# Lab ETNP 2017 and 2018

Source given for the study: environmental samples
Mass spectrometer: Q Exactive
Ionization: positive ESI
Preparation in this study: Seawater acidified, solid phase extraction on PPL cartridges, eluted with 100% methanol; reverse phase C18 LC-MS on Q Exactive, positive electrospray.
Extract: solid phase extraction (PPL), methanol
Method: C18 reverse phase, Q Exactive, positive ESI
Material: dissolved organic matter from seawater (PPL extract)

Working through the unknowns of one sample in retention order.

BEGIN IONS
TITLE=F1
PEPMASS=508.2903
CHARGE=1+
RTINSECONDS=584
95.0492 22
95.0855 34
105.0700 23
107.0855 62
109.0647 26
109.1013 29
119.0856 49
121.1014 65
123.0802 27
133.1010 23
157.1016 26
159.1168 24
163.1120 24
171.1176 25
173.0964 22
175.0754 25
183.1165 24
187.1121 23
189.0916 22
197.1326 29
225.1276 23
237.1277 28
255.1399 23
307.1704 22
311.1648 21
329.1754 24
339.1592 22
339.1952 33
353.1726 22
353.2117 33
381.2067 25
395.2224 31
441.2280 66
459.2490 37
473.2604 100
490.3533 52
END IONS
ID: Tentative composition C27H42NO8+. (p = 0.81)

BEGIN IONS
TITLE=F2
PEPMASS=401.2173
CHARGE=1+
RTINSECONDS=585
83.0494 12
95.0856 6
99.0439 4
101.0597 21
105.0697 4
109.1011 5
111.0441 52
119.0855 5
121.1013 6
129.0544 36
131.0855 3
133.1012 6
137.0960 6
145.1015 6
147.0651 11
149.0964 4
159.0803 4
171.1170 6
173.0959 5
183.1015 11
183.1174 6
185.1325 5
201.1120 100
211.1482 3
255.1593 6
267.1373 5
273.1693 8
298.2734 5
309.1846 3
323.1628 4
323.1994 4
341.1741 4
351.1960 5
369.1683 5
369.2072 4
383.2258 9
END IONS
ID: The ion at 201.1120 would be the monomer if this is a proton-bound dimer. By mass alone: 171.1170 C13H15+, 145.1015 C11H13+, 133.1012 C10H13+, 121.1013 C9H13+, 111.0441 C6H7O2+, 101.0597 C5H9O2+, 95.0856 C7H11+, 83.0494 C5H7O+. Formula candidates: C20H33O8+ (96% of fragment height). The first would be C20H32O8 as [M+H]+. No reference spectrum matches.

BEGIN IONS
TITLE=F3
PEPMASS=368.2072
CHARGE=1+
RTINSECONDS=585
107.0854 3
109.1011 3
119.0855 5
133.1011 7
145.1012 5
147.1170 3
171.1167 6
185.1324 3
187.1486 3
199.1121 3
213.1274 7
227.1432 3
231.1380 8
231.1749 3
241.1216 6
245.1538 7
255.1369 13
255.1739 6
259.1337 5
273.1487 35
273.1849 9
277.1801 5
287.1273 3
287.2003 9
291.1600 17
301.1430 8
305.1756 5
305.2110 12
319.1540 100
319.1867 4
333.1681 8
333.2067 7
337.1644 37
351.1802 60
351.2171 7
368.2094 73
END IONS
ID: Neutral losses: NH3 to 351.1802, CH5N to 337.1644. By mass alone: 171.1167 C13H15+, 145.1012 C11H13+, 133.1011 C10H13+. Formula candidates: C19H30NO6+ (86% of fragment height). The first would be C19H26O6 as [M+NH4]+. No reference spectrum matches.
